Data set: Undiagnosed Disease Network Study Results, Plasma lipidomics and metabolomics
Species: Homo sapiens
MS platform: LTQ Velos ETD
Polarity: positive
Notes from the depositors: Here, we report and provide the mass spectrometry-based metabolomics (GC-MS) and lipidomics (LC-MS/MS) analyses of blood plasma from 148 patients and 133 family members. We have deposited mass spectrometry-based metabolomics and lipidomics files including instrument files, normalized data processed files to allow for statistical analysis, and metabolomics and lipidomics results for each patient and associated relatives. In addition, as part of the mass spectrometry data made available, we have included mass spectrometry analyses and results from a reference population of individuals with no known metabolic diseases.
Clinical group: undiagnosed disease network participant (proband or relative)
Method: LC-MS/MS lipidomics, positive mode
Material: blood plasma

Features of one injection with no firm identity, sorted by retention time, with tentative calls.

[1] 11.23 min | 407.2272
- 128.9532 : 8
- 131.8365 : 4
- 136.9724 : 100 <C3H5O2S2+>
- 164.9191 : 6
- 164.9670 : 15 <C4H5O3S2+>
- 182.9780 : 8 <C4H7O4S2+>
- 258.2308 : 4
- 291.3467 : 4
- 358.1090 : 4
- 364.9654 : 5
- 375.3342 : 6
- 389.3355 : 9
-> Ion C20H39O4S2+, likely [M+H]+ of C20H38O4S2; structure open. This scan alone may not settle the call. Confidence 0.81.
Ranked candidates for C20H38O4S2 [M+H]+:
  14% CCCCC(CC)COC(=O)CSSCC(=O)OCC(CC)CCCC
  4% CCCCCCCCCCCCCCCCOC(=O)CSSCC(=O)O (in silico)
  3% CC(C)CCCCCOC(=O)CSSCC(=O)OCCCCCC(C)C
  3% octyl 2-[(2-octoxy-2-oxoethyl)disulfanyl]acetate, CCCCCCCCOC(=O)CSSCC(=O)OCCCCCCCC
  76% other

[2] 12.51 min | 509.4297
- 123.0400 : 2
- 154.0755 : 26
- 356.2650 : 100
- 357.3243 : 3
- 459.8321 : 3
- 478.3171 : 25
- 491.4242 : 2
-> Formula candidates: C30H57N2O4+ (39% of fragment height). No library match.

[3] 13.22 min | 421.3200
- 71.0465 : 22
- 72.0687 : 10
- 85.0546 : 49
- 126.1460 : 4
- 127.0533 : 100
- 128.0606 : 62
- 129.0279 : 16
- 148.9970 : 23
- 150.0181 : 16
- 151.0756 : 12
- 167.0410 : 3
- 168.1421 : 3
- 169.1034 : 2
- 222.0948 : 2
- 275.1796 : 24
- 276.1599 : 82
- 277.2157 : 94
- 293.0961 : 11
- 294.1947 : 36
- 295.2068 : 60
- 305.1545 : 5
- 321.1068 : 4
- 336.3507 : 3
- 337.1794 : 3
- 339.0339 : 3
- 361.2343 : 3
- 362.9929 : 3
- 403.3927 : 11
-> Small ions: 151.0756 C9H11O2+, 127.0533 C10H7+. No formula scored well. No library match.

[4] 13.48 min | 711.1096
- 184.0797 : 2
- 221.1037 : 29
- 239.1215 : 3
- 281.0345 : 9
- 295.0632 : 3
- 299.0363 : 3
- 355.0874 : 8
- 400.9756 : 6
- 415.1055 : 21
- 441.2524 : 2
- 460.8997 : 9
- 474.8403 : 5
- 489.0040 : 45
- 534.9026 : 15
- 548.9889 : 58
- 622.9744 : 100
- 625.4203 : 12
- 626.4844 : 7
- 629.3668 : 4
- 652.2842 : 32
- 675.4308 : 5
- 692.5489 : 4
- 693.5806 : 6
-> Likely siloxane background ion. This scan alone may not settle the call. Confidence 0.93.

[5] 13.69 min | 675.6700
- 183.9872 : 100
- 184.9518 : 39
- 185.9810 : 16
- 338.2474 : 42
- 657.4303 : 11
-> Ion formula probably C44H87N2O2+. This scan alone may not settle the call. Some main peaks are unassigned, so the spectrum may be mixed.

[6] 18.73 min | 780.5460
- 95.0851 : 3
- 109.1010 : 2
- 146.9815 : 100 <C2H5NaO4P+>
- 184.0730 : 4
- 239.2365 : 2
- 263.2368 : 2
- 441.2371 : 2
- 465.2369 : 7 <C23H39NaO6P+>
- 575.5025 : 49
- 597.4849 : 80
- 721.4776 : 16 <C39H71NaO8P+>
- 780.5507 : 5 <precursor>
-> Ion C42H80NNaO8P+, likely [M+Na]+ of C42H80NO8P; structure open. Likely class: Glycerophospholipids. Confidence 0.83.

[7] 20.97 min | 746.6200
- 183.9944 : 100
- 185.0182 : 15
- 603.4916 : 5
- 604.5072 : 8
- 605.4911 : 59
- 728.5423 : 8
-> Ion formula probably C42H86N2O6P+. What was isolated is the M+1 isotope of that ion.

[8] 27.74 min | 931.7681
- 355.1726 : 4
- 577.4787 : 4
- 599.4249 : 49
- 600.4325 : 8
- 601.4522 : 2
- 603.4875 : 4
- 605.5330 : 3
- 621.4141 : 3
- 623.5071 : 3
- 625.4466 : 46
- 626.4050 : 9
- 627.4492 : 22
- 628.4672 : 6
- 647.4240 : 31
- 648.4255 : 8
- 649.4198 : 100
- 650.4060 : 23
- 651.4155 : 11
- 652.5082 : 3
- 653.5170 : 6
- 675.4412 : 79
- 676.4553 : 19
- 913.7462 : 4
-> Ion formula probably C61H103O6+. This scan alone may not settle the call.

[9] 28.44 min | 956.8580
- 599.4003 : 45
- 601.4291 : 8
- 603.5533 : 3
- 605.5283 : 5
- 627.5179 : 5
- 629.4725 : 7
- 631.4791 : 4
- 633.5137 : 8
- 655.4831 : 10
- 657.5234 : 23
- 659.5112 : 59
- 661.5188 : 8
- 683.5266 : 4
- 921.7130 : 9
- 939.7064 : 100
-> Ion formula probably C61H114NO6+. Some main peaks are unassigned, so the spectrum may be mixed.

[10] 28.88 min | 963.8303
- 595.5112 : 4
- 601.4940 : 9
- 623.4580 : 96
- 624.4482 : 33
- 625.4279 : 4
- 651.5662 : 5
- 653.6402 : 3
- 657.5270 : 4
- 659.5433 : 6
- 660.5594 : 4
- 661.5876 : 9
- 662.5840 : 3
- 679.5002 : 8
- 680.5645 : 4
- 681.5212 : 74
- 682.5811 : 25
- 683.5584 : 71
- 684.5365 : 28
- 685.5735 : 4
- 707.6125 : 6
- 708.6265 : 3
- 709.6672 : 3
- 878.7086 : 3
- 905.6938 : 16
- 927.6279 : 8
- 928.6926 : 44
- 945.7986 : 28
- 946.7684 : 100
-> Ion formula probably C61H112NaO6+. Another ion of the same compound would help confirm this.
